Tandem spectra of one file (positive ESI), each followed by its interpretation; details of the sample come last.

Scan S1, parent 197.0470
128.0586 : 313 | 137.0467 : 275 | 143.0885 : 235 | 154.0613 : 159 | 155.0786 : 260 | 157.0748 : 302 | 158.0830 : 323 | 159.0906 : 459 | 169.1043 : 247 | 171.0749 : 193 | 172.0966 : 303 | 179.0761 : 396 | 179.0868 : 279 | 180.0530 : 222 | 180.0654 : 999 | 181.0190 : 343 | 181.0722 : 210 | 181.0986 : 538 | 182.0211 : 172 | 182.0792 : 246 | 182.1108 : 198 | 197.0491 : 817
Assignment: No formula scored well. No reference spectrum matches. It comes off at 304 s.

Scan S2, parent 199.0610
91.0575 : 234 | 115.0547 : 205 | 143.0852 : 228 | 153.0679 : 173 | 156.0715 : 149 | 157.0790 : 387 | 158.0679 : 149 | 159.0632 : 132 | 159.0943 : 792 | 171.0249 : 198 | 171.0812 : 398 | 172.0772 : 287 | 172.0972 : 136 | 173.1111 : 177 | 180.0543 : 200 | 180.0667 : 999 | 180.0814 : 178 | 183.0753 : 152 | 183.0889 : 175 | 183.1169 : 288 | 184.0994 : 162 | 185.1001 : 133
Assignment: No formula scored well. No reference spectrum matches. It comes off at 304 s.

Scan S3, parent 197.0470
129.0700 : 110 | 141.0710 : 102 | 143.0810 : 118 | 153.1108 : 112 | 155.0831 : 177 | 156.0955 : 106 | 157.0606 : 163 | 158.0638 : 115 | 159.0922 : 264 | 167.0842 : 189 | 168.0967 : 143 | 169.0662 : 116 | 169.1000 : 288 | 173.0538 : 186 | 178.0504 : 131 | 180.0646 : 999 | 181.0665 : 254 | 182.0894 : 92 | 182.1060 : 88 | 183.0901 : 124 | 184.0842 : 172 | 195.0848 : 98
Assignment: No formula scored well. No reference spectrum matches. It comes off at 304 s.

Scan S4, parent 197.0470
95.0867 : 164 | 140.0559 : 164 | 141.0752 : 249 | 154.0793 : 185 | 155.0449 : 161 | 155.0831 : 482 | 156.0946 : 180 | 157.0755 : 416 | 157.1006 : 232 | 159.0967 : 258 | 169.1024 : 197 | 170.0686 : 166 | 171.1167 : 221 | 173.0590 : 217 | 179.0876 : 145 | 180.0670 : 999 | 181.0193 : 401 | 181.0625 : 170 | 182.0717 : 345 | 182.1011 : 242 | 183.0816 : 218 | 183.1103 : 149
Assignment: No formula scored well. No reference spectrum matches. It comes off at 305 s.

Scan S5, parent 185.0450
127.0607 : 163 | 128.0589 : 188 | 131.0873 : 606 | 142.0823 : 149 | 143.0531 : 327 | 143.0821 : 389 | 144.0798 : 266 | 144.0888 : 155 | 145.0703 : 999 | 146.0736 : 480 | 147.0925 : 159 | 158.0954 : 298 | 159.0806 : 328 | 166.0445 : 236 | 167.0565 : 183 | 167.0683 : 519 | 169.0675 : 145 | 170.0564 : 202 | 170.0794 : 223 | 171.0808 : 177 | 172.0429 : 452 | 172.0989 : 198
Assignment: No formula scored well. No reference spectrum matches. It comes off at 305 s.

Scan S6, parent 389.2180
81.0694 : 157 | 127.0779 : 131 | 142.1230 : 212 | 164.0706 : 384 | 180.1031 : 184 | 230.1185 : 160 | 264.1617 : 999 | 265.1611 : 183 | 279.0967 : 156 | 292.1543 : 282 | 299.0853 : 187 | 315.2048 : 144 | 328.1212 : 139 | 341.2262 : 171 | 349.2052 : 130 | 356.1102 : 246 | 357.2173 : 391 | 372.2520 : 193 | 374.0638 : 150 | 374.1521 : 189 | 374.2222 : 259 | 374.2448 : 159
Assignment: By mass alone: 142.1230 C8H16NO+, 81.0694 C6H9+. No formula scored well. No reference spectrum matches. It comes off at 306 s.

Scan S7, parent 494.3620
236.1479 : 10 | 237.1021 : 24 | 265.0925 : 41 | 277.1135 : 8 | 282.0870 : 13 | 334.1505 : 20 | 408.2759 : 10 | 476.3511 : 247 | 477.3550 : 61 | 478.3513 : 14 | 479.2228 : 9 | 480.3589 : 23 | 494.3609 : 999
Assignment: Neutral losses: H2O to 476.3511. Candidate ion formulas, none certain: C27H48N3O5+, score 0.25. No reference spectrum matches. It comes off at 307 s.

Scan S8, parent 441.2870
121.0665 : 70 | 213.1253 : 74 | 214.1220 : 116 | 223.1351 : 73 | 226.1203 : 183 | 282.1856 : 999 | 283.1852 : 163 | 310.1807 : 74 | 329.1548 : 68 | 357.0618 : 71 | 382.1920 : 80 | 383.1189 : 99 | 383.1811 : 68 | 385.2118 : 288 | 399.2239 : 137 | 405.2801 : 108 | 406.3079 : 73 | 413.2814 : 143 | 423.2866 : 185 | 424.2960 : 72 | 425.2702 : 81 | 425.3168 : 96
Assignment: Ion formula probably C25H37N4O3+. It comes off at 311 s.

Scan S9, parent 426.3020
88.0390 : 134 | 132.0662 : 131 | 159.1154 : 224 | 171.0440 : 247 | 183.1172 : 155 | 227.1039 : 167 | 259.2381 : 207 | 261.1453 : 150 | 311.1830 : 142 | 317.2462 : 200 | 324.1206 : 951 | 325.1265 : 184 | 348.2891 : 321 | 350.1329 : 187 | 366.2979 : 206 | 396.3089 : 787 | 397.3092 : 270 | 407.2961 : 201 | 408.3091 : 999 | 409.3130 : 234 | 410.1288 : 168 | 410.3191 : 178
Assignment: By mass alone: 132.0662 C5H10NO3+, 88.0390 C3H6NO2+. No formula scored well. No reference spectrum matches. It comes off at 319 s.

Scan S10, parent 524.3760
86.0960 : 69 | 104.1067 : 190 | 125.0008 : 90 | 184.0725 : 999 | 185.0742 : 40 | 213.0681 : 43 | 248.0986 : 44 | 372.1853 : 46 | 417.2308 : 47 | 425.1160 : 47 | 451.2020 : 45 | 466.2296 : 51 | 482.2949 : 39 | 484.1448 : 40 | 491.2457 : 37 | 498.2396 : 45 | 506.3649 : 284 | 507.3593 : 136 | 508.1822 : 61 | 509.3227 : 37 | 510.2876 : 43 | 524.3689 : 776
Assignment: Neutral losses: H2O to 506.3649. By mass alone: 104.1067 C5H14NO+, 86.0960 C5H12N+. Often a marker: 104.1067 (choline); isomers are possible. No formula scored well. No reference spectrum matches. It comes off at 319 s.

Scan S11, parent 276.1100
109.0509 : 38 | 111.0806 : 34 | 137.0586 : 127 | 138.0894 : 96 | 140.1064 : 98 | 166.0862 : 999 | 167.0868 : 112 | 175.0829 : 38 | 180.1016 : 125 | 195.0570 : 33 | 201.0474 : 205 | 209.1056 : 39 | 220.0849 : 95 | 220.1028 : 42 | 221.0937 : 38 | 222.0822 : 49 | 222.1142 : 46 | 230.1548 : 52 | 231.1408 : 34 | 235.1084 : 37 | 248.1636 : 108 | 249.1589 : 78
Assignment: No formula scored well. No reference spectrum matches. It comes off at 322 s.

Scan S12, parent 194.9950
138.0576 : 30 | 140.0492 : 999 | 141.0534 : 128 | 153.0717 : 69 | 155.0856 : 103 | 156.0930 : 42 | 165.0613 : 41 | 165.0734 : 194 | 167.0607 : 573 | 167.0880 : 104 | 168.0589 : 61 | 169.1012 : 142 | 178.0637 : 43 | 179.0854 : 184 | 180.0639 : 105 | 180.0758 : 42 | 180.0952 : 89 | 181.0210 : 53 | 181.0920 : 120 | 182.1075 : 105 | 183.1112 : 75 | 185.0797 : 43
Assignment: No formula scored well. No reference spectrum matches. It comes off at 323 s.

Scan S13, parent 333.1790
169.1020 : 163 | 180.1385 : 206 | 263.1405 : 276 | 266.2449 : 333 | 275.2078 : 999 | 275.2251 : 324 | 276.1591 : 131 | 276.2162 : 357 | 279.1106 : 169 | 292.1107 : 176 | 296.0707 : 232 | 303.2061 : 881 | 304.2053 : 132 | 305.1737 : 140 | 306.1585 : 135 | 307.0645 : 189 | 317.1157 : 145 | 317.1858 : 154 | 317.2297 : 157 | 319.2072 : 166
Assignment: Ion formula probably C16H26N2NaO4+. A better scan would help confirm this. It comes off at 325 s.

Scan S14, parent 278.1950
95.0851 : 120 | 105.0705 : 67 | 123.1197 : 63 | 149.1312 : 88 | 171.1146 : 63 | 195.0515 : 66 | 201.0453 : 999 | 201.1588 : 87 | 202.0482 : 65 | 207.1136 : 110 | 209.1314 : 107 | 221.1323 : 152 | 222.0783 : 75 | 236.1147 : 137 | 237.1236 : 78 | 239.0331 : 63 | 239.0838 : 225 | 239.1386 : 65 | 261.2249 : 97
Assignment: By mass alone: 105.0705 C8H9+, 95.0851 C7H11+. No formula scored well. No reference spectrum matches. It comes off at 327 s.

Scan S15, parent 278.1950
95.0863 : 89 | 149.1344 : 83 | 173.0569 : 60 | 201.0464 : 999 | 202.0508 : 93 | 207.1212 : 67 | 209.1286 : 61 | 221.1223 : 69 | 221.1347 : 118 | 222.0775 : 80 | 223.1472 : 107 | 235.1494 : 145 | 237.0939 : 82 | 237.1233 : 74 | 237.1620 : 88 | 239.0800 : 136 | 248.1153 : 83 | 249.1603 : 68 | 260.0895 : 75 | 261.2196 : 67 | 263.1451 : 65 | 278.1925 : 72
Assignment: By mass alone: 95.0863 C7H11+. No formula scored well. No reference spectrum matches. It comes off at 328 s.

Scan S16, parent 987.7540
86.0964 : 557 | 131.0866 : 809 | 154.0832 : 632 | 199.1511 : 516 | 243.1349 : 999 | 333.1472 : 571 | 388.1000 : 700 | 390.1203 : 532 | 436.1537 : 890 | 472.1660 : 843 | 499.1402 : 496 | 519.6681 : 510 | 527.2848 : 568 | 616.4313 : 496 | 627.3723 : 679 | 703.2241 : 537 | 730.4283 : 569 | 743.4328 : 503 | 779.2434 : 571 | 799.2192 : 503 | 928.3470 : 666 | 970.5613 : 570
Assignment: Ion formula probably C58H104N2O8P+. It comes off at 331 s.

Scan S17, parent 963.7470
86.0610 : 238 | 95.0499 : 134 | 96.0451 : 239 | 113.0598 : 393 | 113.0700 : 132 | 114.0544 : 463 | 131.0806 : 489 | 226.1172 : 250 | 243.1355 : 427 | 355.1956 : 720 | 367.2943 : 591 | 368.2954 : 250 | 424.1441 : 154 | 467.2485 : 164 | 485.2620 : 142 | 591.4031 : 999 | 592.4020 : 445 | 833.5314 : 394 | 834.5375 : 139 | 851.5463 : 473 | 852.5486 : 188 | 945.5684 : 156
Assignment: By mass alone: 113.0598 C6H9O2+, 96.0451 C5H6NO+, 86.0610 C4H8NO+. No formula scored well. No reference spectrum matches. It comes off at 334 s.

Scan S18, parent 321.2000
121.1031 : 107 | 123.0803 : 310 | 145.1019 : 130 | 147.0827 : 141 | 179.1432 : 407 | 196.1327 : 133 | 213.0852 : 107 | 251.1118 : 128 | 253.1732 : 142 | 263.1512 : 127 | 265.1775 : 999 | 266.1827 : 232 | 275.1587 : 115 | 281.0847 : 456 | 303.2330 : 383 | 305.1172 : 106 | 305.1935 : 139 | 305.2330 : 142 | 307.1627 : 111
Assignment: Neutral losses: C2H6O to 275.1587. By mass alone: 145.1019 C11H13+. No formula scored well. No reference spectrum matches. It comes off at 334 s.

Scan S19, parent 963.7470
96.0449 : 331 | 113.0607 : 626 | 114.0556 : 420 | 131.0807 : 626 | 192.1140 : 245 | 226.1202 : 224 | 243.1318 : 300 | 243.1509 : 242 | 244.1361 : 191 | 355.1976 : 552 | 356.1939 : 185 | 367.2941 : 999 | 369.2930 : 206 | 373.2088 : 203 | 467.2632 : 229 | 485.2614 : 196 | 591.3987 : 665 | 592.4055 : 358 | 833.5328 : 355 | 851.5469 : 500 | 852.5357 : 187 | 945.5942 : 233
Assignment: By mass alone: 114.0556 C5H8NO2+, 96.0449 C5H6NO+. No formula scored well. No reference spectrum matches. It comes off at 335 s.

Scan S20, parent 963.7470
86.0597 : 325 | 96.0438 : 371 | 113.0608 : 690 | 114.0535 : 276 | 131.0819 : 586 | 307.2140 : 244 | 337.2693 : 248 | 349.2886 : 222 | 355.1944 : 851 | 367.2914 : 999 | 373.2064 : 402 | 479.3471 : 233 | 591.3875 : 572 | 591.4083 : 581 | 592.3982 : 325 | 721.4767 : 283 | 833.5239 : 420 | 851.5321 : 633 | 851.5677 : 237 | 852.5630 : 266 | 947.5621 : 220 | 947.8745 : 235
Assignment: By mass alone: 131.0819 C5H11N2O2+, 86.0597 C4H8NO+. No formula scored well. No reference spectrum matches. It comes off at 335 s.

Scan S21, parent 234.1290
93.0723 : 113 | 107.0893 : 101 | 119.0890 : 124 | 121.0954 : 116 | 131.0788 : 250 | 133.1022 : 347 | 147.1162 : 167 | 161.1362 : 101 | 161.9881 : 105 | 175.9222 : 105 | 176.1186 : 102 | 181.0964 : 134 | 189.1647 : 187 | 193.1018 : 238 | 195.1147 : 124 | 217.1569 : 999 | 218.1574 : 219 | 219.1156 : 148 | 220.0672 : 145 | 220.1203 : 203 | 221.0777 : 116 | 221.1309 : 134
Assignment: No formula scored well. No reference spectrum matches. It comes off at 337 s.

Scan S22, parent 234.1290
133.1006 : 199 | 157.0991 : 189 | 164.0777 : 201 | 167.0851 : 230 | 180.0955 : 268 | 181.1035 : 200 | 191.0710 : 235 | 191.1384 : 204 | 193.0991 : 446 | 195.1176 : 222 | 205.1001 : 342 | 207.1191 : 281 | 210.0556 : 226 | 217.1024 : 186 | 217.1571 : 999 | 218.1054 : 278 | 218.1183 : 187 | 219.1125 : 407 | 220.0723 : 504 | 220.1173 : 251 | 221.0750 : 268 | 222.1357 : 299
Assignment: Neutral losses: NH3 to 217.1024, HCN to 207.1191. No formula scored well. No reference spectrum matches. It comes off at 337 s.

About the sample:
Organism or sample type: Lecanicillium psalliotae
Instrument: Xevo TQ MS
Medium: brown rice
Strain: H35
Title: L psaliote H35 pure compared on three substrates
